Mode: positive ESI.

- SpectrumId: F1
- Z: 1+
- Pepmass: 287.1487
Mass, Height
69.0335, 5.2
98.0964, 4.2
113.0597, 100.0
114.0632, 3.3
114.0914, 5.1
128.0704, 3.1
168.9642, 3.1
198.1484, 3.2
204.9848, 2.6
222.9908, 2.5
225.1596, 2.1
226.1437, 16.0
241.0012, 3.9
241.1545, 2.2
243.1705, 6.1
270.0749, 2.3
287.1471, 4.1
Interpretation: Ion formula probably C14H23O6+. A better scan would help confirm this. Elutes at 93 s.
Possible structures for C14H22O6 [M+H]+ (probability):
0.33 C=C(C)C(=O)OCCOCCOCCOC(=O)C(=C)C
0.67 none of these
Peak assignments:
69.0335 C4H5O+
113.0597 C6H9O2+
287.1471 C14H23O6+ precursor

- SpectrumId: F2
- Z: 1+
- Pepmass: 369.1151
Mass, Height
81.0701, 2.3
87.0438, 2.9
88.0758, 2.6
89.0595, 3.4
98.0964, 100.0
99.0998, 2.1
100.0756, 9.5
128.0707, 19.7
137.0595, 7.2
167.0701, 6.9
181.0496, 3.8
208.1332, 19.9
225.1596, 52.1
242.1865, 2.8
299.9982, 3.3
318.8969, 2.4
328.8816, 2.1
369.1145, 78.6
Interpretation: Ion formula probably C15H22NaO9+. A better scan would help confirm this. Much of the strong signal is not assigned to this ion. Elutes at 93 s.

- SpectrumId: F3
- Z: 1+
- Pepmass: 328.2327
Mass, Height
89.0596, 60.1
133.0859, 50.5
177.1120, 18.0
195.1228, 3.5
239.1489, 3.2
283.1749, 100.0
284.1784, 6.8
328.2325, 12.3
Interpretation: Tentatively CCOCCOCCOCCOCCOCCOCCO (C14H30O7, [M+NH4]+). Likely class: Organooxygen compounds. Elutes at 94 s.
Possible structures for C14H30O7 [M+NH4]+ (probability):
0.63 CCOCCOCCOCCOCCOCCOCCO
0.37 none of these
Peak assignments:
89.0596 C4H9O2+
133.0859 C6H13O3+
177.1120 C8H17O4+
283.1749 C12H27O7+
328.2325 C14H34NO7+ precursor

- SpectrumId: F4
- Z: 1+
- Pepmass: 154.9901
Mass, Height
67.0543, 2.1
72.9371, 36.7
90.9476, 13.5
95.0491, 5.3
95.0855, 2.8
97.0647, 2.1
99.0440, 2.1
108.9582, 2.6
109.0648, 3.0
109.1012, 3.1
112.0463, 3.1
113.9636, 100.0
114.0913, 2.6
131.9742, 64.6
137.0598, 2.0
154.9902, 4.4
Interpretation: Likely inorganic or metal-containing ion. Elutes at 94 s.

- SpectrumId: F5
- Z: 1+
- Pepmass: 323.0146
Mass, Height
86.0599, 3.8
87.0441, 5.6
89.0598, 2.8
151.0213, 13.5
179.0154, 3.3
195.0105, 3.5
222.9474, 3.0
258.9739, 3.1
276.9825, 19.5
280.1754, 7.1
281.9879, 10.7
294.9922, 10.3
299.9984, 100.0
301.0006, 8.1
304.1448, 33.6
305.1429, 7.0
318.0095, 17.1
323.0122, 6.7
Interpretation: Probably not a sample metabolite as such: iron adduct ion, FeC12H15N2O3S+. Elutes at 94 s.

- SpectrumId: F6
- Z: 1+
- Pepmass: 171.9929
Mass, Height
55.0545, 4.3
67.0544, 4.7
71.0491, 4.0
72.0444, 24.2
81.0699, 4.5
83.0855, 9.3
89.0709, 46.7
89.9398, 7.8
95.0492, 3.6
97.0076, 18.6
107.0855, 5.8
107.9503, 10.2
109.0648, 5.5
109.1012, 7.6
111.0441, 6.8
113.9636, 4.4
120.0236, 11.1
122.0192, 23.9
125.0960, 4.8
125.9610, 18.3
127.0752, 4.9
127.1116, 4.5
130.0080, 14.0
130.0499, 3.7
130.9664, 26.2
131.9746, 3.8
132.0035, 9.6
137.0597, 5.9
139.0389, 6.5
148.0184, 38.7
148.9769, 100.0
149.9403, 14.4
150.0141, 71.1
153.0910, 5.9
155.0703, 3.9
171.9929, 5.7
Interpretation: Likely inorganic or metal-containing ion. A better scan would help confirm this. Elutes at 95 s.

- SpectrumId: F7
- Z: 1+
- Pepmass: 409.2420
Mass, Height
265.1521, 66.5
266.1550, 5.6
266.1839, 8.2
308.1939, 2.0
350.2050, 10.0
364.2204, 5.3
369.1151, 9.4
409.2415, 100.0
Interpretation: Ion C18H34N4NaO5+, likely [M+Na]+ of C18H34N4O5; structure open. Elutes at 95 s.
Peak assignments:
265.1521 C12H22N2NaO3+
266.1839 C12H25N3NaO2+
350.2050 C16H29N3NaO4+
364.2204 C17H31N3NaO4+
409.2415 C18H34N4NaO5+ precursor

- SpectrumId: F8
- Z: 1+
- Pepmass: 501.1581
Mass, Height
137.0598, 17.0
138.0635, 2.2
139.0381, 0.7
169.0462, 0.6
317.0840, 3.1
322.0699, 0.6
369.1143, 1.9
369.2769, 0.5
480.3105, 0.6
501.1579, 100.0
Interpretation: [M+Na]+ of C20H30O13; a weak lead is Kelampayoside A, COc1cc(OC2OC(COC3OCC(O)(CO)C3O)C(O)C(O)C2O)cc(OC)c1OC or something close to it. Elutes at 95 s.
Possible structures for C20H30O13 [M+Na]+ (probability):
0.10 Kelampayoside A, COc1cc(OC2OC(COC3OCC(O)(CO)C3O)C(O)C(O)C2O)cc(OC)c1OC
0.05 COc1cc(OC2OC(COC3OCC(O)C(O)C3O)C(O)C(O)C2O)cc(OC)c1OC
0.85 none of these
Peak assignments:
137.0598 C8H9O2+
317.0840 C11H18NaO9+
369.1143 C15H22NaO9+
501.1579 C20H30NaO13+ precursor

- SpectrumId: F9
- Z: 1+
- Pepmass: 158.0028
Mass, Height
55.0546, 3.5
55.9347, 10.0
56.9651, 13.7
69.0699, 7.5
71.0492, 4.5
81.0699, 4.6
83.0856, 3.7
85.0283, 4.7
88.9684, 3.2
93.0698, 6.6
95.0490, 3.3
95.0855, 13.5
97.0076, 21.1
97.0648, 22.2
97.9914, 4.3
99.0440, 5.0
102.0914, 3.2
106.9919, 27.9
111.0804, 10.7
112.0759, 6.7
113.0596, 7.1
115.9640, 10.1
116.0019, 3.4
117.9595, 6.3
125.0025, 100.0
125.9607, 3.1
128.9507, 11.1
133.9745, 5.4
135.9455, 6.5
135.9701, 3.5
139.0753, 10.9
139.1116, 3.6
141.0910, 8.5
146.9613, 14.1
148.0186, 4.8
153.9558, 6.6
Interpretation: Formula: undetermined. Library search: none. Elutes at 96 s.

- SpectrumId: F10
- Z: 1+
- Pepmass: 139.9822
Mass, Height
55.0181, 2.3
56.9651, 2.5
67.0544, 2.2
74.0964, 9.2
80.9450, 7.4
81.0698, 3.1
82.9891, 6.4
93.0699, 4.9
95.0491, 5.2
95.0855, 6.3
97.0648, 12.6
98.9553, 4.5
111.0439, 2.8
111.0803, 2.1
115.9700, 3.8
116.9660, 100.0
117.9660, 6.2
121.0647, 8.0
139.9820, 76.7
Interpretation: Formula: undetermined. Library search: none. Elutes at 98 s.

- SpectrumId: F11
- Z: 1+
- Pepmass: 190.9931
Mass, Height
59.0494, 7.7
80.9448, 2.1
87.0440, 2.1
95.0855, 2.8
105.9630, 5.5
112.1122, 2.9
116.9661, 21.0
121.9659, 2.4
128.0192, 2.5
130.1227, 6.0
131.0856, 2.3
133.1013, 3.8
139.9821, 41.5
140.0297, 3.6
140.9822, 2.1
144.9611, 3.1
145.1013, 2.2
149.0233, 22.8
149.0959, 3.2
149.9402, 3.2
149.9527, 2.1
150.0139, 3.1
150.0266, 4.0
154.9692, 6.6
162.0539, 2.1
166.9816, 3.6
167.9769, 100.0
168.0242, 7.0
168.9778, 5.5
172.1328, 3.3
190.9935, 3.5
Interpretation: Likely inorganic or metal-containing ion. Elutes at 98 s.

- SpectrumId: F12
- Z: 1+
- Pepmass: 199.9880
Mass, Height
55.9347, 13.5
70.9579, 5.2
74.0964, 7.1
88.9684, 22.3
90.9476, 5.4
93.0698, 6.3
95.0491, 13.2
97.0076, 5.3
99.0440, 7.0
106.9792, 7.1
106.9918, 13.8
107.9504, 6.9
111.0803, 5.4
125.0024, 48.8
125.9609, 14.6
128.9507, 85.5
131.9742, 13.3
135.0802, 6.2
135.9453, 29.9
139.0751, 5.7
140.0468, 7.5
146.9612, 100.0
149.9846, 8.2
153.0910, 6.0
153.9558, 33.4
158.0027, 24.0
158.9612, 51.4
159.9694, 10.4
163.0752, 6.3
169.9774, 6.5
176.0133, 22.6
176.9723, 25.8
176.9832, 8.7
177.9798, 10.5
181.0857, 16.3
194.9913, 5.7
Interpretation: Probably not a sample metabolite as such: iron adduct ion, FeC5H8N2O3+. Elutes at 99 s.

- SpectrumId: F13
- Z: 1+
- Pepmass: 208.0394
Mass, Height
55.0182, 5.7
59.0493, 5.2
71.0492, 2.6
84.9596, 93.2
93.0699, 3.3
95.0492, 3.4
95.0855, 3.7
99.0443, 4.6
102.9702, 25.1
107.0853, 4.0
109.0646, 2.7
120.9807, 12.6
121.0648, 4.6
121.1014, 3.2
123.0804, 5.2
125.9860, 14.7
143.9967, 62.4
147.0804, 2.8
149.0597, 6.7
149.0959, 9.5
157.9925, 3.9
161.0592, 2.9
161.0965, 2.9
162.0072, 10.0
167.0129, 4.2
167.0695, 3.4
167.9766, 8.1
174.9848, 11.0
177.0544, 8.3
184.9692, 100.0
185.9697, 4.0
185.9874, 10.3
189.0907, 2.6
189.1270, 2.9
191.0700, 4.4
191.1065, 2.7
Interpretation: Probably not a sample metabolite as such: calcium adduct ion, CaC7H10N3O2+. Elutes at 101 s.

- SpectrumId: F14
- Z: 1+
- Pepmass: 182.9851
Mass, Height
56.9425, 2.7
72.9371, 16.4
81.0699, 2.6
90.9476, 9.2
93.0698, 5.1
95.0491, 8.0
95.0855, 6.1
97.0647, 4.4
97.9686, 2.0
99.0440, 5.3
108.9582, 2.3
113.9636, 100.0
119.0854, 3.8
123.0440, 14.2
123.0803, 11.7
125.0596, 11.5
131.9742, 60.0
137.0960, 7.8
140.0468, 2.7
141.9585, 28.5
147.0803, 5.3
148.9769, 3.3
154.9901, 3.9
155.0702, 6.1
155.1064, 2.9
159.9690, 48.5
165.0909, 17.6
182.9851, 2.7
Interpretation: Probably not a sample metabolite as such: iron adduct ion, FeC5H7N2O2+. A better scan would help confirm this. Elutes at 101 s.

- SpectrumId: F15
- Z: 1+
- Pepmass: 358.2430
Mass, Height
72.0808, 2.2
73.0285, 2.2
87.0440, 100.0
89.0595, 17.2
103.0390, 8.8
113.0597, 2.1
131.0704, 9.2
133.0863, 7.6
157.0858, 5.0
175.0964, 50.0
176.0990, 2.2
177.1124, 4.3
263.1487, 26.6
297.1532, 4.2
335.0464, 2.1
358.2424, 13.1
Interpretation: Ion formula probably C15H36NO8+. This ion alone may not settle the call. Elutes at 102 s.
Peak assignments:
87.0440 C4H7O2+
89.0595 C4H9O2+
103.0390 C4H7O3+
131.0704 C6H11O3+
133.0863 C6H13O3+
157.0858 C8H13O3+
175.0964 C8H15O4+
177.1124 C8H17O4+
263.1487 C12H23O6+
358.2424 C15H36NO8+ precursor

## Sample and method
Source given for the study: built environment
Mass spectrometer: Q Exactive
Surface location: floor_lab
Method: C18 positive ESI Q Exactive Plus
Extract: 50% ethanol
Setting: research building
Material: cloth surface swab
Title: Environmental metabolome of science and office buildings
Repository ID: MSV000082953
